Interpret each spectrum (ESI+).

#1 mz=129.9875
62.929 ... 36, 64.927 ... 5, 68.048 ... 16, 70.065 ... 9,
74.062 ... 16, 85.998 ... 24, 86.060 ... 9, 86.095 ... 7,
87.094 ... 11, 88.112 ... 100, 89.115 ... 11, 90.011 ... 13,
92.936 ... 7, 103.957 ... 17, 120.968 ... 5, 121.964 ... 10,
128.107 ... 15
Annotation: Precursor loses CO2 to 85.998. RT 11.7 min.

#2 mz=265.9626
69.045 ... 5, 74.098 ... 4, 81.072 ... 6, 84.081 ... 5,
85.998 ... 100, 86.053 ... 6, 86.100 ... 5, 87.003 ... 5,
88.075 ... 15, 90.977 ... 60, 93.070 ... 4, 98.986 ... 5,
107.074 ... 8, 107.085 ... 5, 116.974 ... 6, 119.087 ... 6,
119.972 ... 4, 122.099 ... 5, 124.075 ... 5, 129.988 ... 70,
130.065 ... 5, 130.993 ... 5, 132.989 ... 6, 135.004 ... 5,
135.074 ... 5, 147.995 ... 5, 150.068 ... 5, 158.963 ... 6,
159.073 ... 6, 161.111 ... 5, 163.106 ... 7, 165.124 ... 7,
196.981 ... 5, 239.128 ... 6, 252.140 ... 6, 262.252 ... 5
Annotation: Unassigned. RT 11.7 min.

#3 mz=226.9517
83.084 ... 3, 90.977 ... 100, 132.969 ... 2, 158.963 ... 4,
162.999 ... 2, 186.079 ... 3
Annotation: Reads as salt cluster ion (C3HO4F3Na3+). This scan alone may not settle the call. (p = 0.95). RT 11.7 min.

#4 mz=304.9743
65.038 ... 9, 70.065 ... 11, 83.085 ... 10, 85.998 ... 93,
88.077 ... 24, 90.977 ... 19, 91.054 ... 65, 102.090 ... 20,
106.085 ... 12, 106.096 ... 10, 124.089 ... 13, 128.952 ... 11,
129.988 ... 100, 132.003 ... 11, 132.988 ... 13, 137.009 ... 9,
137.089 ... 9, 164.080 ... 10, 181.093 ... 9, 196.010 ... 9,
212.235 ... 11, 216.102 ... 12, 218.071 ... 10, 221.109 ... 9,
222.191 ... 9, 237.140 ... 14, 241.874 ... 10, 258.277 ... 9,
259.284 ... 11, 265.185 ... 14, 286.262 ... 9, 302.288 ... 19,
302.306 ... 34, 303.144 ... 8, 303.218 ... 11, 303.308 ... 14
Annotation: By mass alone: 91.054 C7H7+, 88.077 C4H10NO+, 83.085 C6H11+, 70.065 C4H8N+, 65.038 C5H5+. Commonly read as 91.054 (benzyl or tropylium), though other structures fit. RT 11.7 min.

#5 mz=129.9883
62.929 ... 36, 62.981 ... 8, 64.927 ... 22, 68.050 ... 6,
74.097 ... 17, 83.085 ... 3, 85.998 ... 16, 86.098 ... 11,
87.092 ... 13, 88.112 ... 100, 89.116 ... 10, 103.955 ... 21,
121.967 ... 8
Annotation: Precursor loses CO2 to 85.998. RT 11.7 min.

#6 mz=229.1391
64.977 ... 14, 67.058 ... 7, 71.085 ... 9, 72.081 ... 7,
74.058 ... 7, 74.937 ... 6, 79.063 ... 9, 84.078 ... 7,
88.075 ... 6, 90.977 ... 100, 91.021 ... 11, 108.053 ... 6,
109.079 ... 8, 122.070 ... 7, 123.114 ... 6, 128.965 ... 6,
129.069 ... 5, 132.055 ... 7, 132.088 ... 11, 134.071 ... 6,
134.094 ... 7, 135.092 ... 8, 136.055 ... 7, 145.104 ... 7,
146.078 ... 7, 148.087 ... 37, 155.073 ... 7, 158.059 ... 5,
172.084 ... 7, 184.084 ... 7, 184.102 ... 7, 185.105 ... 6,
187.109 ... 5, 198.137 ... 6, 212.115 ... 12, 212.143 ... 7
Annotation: By mass alone: 72.081 C4H10N+, 71.085 C5H11+. RT 11.9 min.

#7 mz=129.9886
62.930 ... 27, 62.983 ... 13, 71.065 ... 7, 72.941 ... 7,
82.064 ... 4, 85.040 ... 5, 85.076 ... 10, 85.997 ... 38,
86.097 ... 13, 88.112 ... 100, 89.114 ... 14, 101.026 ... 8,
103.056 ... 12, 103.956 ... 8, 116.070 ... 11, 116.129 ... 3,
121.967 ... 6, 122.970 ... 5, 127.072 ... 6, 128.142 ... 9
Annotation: Unassigned. RT 12.1 min.

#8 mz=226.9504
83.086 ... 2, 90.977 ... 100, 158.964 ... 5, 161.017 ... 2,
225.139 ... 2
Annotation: Reads as salt cluster ion (C3HO4F3Na3+). (p = 0.97). RT 12.2 min.

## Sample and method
Organism: Penicillium camemberti
Mass spectrometer: impact
Study design: Cheese-rind fungi were grown alone as monocultures on cheese curd agar and profiled by MS2 metabolomics. The design compares the metabolite profiles of different fungal species and strains, with a methanol blank run alongside.
Treatment: monoculture (no partner)
Strain: SAM3
Medium: cheese curd agar
Study: Fungi IKproject pooledbiologicalreplicates MS2
